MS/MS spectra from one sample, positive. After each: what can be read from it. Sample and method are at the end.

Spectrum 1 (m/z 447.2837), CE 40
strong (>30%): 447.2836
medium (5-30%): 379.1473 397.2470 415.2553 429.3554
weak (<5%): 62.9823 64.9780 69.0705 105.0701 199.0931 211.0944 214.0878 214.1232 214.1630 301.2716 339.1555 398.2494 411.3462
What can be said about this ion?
Ion formula probably C23H40N2NaO5+. Another ion of the same compound would help confirm this. tR 6.5 min.

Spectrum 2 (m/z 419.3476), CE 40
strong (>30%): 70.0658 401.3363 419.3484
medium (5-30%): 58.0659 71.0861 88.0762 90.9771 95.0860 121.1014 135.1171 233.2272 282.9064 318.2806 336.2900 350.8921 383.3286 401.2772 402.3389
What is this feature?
Ion formula probably C22H47N2O5+. Another ion of the same compound would help confirm this. The spectrum may be mixed. tR 6.6 min.
Peaks: 58.0659: C3H8N+; 70.0658: C4H8N+; 71.0861: C5H11+; 88.0762: C4H10NO+; 95.0860: C7H11+; 121.1014: C9H13+; 135.1171: C10H15+; 318.2806: C21H36NO+ (loss of CH11NO4); 336.2900: C21H38NO2+ (loss of CH9NO3); 383.3286: C22H43N2O3+ (loss of 2 H2O); 419.3484: C22H47N2O5+ precursor

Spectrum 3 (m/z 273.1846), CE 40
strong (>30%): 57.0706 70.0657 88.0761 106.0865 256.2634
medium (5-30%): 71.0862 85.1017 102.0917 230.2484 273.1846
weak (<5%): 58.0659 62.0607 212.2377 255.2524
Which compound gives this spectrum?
Fragments with one fitting formula: 85.1017 C6H13+, 71.0862 C5H11+, 70.0657 C4H8N+, 57.0706 C4H9+. Often a marker: 70.0657 (proline immonium); isomers are possible. tR 6.6 min.

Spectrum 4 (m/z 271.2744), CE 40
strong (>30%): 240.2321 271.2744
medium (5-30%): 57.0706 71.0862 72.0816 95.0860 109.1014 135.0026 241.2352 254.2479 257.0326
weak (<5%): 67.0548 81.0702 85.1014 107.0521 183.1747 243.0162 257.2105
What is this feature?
Tentatively N-[3-(methylamino)propyl]dodecanamide, CCCCCCCCCCCC(=O)NCCCNC or a related isomer (C16H34N2O, [M+H]+). tR 6.8 min.
Possible structures for C16H34N2O [M+H]+ (probability): N-[3-(methylamino)propyl]dodecanamide, CCCCCCCCCCCC(=O)NCCCNC 0.60; something else 0.40
Peaks: 57.0706: C4H9+; 71.0862: C5H11+; 72.0816: C4H10N+ (loss of C12H25NO); 95.0860: C7H11+ (loss of C9H24N2O); 109.1014: C8H13+ (loss of C8H22N2O); 183.1747: C12H23O+ (loss of C4H12N2); 240.2321: C15H30NO+ (loss of CH5N); 254.2479: C16H32NO+ (loss of NH3); 271.2744: C16H35N2O+ precursor

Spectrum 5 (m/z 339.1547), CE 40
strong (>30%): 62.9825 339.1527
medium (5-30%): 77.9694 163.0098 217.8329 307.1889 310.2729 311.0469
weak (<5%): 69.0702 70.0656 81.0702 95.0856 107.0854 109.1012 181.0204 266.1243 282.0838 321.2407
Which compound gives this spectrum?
Fragments with one fitting formula: 95.0856 C7H11+, 70.0656 C4H8N+. tR 6.6 min.

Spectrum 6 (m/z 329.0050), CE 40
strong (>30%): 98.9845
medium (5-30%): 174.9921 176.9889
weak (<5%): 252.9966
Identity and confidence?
Ion formula probably C9H19Cl3O4P+. The selected precursor is its M+2 isotope peak. The spectrum may be mixed. tR 6.5 min.

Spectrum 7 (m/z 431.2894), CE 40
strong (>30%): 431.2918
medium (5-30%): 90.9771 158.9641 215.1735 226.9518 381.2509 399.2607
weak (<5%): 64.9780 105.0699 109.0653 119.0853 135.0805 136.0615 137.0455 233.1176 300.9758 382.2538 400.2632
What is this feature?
Fragments with one fitting formula: 119.0853 C9H11+, 105.0699 C8H9+. tR 6.6 min.

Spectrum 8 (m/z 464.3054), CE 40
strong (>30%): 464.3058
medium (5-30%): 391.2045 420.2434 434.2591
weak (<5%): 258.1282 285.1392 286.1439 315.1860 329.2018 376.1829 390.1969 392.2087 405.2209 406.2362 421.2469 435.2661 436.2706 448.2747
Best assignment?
Ion formula probably C32H38N3+. tR 6.7 min.
Peaks: 258.1282: C19H16N+; 285.1392: C20H17N2+ (loss of C12H21N); 315.1860: C22H23N2+ (loss of C10H15N); 329.2018: C23H25N2+ (loss of C9H13N); 420.2434: C29H30N3+ (loss of C3H8); 434.2591: C30H32N3+ (loss of C2H6); 435.2661: C30H33N3+•; 448.2747: C31H34N3+ (loss of CH4); 464.3058: C32H38N3+ precursor

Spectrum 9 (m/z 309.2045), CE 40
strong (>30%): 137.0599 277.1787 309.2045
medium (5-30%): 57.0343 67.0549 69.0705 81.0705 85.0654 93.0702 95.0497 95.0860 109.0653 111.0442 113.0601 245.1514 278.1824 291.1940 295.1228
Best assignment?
Neutral losses: H2O to 291.1940, CH4O to 277.1787. Fragments with one fitting formula: 113.0601 C6H9O2+, 109.0653 C7H9O+, 95.0860 C7H11+, 95.0497 C6H7O+, 93.0702 C7H9+, 85.0654 C5H9O+, 81.0705 C6H9+, 69.0705 C5H9+, 67.0549 C5H7+, 57.0343 C3H5O+. tR 6.6 min.

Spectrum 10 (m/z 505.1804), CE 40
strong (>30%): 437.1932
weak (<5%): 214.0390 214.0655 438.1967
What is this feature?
No annotation. tR 6.7 min.

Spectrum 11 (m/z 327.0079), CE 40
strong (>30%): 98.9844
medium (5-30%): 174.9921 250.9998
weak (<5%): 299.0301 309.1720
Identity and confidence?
Ion formula probably C9H19Cl3O4P+. Class: Organic phosphoric acids and derivatives. tR 6.5 min.
Possible structures for C9H18Cl3O4P [M+H]+ (probability): Tris(1-chloro-2-propyl)phosphate, CC(CCl)OP(=O)(OC(C)CCl)OC(C)CCl 0.30; Tris(2-chloropropyl) phosphate, CC(Cl)COP(=O)(OCC(C)Cl)OCC(C)Cl 0.04; something else 0.66

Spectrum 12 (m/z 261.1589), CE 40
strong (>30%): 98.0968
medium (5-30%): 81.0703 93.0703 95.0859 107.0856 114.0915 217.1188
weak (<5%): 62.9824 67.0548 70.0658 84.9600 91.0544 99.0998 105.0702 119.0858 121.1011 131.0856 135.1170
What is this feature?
Likely formula C15H20N2O2 ([M+H]+, ion C15H21N2O2+). The spectrum may be mixed. tR 6.6 min.
Peaks: 81.0703: C6H9+ (loss of C9H12N2O2); 93.0703: C7H9+ (loss of C8H12N2O2); 95.0859: C7H11+ (loss of C8H10N2O2); 98.0968: C6H12N+ (loss of C9H9NO2); 107.0856: C8H11+ (loss of C7H10N2O2); 114.0915: C6H12NO+ (loss of C9H9NO); 135.1170: C10H15+ (loss of C5H6N2O2)

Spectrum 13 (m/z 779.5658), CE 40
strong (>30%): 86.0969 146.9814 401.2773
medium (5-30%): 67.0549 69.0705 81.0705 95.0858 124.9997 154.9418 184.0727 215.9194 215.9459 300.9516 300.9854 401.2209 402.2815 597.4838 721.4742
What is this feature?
Ion formula probably C44H76N4NaO6+. Another ion of the same compound would help confirm this. tR 6.5 min.
Peaks: 67.0549: C5H7+; 69.0705: C5H9+; 81.0705: C6H9+; 86.0969: C5H12N+; 95.0858: C7H11+; 146.9814: C4N2NaO3+; 184.0727: C7H10N3O3+

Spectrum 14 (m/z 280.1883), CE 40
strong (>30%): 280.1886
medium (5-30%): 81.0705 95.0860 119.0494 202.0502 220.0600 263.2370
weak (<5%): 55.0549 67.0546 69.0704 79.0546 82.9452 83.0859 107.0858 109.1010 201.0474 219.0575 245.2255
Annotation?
Fragments with one fitting formula: 109.1010 C8H13+, 95.0860 C7H11+, 83.0859 C6H11+, 81.0705 C6H9+, 79.0546 C6H7+, 69.0704 C5H9+, 67.0546 C5H7+, 55.0549 C4H7+. tR 6.5 min.

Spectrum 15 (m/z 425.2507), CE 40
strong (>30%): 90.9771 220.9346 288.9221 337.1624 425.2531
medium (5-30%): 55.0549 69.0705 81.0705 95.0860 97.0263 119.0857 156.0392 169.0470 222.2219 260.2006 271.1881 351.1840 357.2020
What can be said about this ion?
Fragments with one fitting formula: 119.0857 C9H11+, 95.0860 C7H11+, 81.0705 C6H9+, 69.0705 C5H9+, 55.0549 C4H7+. The spectrum may be mixed. tR 6.8 min.

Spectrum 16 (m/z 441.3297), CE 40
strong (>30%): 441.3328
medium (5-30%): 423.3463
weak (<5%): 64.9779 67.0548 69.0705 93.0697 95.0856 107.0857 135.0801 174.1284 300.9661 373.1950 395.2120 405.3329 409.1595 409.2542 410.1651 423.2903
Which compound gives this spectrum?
Fragments with one fitting formula: 174.1284 C12H16N+, 107.0857 C8H11+, 95.0856 C7H11+, 93.0697 C7H9+, 69.0705 C5H9+, 67.0548 C5H7+. The spectrum may be mixed. tR 6.6 min.

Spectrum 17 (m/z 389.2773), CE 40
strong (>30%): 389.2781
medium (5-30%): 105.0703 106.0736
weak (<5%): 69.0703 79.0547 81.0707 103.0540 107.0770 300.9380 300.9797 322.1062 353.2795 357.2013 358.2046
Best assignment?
Tentative formulas, best first: C21H38N2NaO3+ 0.18. Fragments with one fitting formula: 105.0703 C8H9+. tR 6.5 min.

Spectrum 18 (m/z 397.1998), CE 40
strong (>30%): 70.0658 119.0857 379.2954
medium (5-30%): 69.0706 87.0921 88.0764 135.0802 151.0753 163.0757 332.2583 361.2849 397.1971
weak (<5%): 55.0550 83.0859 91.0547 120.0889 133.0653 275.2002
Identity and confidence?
Fragments with one fitting formula: 119.0857 C9H11+, 88.0764 C4H10NO+, 87.0921 C4H11N2+, 70.0658 C4H8N+, 69.0706 C5H9+. Often a marker: 70.0658 (proline immonium); isomers are possible. The spectrum may be mixed. tR 6.8 min.

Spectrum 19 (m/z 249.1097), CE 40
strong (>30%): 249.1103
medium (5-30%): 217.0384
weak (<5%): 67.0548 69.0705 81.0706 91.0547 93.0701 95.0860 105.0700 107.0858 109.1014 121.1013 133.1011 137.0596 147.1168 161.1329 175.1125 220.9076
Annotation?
Fragments with one fitting formula: 147.1168 C11H15+, 133.1011 C10H13+, 121.1013 C9H13+, 109.1014 C8H13+, 107.0858 C8H11+, 105.0700 C8H9+, 95.0860 C7H11+, 93.0701 C7H9+, 91.0547 C7H7+, 81.0706 C6H9+, 69.0705 C5H9+, 67.0548 C5H7+. Often a marker: 91.0547 (benzyl or tropylium); isomers are possible. tR 6.6 min.

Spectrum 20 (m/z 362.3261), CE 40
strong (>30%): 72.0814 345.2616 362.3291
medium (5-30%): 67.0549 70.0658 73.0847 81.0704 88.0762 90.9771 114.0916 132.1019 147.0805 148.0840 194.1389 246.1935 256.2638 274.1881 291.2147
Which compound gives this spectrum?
Likely formula C20H44NO4 ([M]+, ion C20H44NO4+). Class: Organooxygen compounds. This scan alone may not settle the call. The spectrum may be mixed. tR 6.5 min.
Possible structures for C20H44NO4 [M]+ (probability): CCCCCCCCCCCC[N+](CCO)(CCO)CCOCCO (in silico) 0.17; something else 0.83
Peaks: 67.0549: C5H7+; 70.0658: C4H8N+; 72.0814: C4H10N+; 81.0704: C6H9+; 88.0762: C4H10NO+; 114.0916: C6H12NO+; 132.1019: C6H14NO2+; 194.1389: C8H20NO4+ (loss of C12H24); 256.2638: C16H34NO+ (loss of C4H10O3); 362.3291: C20H44NO4+ precursor

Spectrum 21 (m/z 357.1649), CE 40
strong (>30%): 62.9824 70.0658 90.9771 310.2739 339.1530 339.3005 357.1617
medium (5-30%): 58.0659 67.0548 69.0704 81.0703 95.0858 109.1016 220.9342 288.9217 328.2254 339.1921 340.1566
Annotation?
Fragments with one fitting formula: 109.1016 C8H13+, 95.0858 C7H11+, 81.0703 C6H9+, 70.0658 C4H8N+, 69.0704 C5H9+, 67.0548 C5H7+, 58.0659 C3H8N+. Often a marker: 70.0658 (proline immonium); isomers are possible. The spectrum may be mixed. tR 6.5 min.

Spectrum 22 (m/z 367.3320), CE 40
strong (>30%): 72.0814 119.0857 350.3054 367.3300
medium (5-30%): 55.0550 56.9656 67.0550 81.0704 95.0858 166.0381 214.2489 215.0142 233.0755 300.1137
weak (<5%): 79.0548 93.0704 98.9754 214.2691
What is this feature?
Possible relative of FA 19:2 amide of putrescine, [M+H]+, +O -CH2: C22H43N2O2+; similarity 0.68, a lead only. Tentative formulas, best first: C22H43N2O2+ 0.96. The first would be C22H42N2O2 as [M+H]+. Under C22H43N2O2+: fragment formulas: 350.3054 C22H40NO2+, 119.0857 C9H11+, 95.0858 C7H11+, 93.0704 C7H9+, 81.0704 C6H9+, 79.0548 C6H7+, 72.0814 C4H10N+, 67.0550 C5H7+, 55.0550 C4H7+. Neutral losses: NH3 to 350.3054. The spectrum may be mixed. tR 6.7 min.

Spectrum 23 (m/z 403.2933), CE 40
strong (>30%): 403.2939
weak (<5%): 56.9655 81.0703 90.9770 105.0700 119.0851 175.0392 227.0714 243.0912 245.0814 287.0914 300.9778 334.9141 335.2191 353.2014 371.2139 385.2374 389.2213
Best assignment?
The ion is C22H40N2NaO3+. This scan alone may not settle the call. tR 6.8 min.

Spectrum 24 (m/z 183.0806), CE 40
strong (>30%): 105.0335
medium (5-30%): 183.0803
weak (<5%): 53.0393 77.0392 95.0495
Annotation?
[M+H]+ of C13H10O, probably Benzophenone, O=C(c1ccccc1)c1ccccc1. Class: Benzene and substituted derivatives. tR 6.6 min.
Possible structures for C13H10O [M+H]+ (probability): Benzophenone, O=C(c1ccccc1)c1ccccc1 0.71; something else 0.29
Peaks: 105.0335: C7H5O+ benzoyl; 183.0803: C13H11O+ precursor

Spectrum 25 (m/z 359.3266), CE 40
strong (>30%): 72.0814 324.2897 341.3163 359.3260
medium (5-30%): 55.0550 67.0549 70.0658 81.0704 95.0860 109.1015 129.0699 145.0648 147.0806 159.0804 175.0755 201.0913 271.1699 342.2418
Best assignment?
Likely formula C20H42N2O3 ([M+H]+, ion C20H43N2O3+). The spectrum may be mixed. tR 6.6 min.
Peaks: 55.0550: C4H7+; 67.0549: C5H7+; 70.0658: C4H8N+; 72.0814: C4H10N+; 81.0704: C6H9+; 95.0860: C7H11+; 109.1015: C8H13+; 129.0699: C10H9+; 147.0806: C10H11O+; 324.2897: C20H38NO2+ (loss of H2O + NH3); 341.3163: C20H41N2O2+ (loss of H2O); 359.3260: C20H43N2O3+ precursor

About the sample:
Organism or sample type: Triticum aestivum
MS platform: Thermo Q Exactive HF-X Orbitrap
Material: grain
Extract: 80% methanol
Strain: Zhoumai 22
Method: positive polarity, C18
Sample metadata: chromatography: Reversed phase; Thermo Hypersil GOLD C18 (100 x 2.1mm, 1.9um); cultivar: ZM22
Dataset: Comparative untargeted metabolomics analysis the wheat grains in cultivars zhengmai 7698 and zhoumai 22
